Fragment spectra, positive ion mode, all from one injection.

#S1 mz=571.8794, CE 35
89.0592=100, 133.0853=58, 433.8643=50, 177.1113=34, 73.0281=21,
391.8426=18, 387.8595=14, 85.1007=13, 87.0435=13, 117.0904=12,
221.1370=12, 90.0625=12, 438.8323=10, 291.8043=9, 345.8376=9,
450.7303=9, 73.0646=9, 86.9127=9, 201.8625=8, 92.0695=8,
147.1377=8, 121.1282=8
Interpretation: Formula candidates: C11H14BrCl2NNaO15+ (score 0.76, explains 63%). If right, neutral C11H14BrCl2NO15, [M+Na]+. Assuming C11H14BrCl2NNaO15+: assigned ions: 387.8595 C9H5BrCl2NO7+, 133.0853 C6H13O3+, 117.0904 C6H13O2+, 92.0695 C3H10NO2+, 89.0592 C4H9O2+, 87.0435 C4H7O2+, 85.1007 C6H13+, 73.0646 C4H9O+, 73.0281 C3H5O2+. The spectrum may be mixed. Retention time: 7.3 min.

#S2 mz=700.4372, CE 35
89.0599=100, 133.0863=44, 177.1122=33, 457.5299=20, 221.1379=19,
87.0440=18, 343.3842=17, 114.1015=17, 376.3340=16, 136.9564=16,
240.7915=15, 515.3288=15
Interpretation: Unknown. Retention time: 7.2 min.

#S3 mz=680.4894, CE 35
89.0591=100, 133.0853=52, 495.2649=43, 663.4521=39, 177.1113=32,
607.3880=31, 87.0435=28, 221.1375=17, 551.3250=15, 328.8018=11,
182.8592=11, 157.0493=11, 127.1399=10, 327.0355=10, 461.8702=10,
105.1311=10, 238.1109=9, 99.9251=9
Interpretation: Unassigned. The spectrum may be mixed. Retention time: 7.3 min.

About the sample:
Sample origin: Homo sapiens
Mass spectrometer: Obitrap ID-X Tribrid
Study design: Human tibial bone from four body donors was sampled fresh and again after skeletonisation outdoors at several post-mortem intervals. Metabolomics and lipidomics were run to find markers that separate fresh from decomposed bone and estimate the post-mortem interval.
Time: 834 days post-mortem
Material: tibial bone
Decomposition stage: Skeletonised
Method: HILIC, positive ESI, metabolomics
Clinical group: deceased body donor
Dataset: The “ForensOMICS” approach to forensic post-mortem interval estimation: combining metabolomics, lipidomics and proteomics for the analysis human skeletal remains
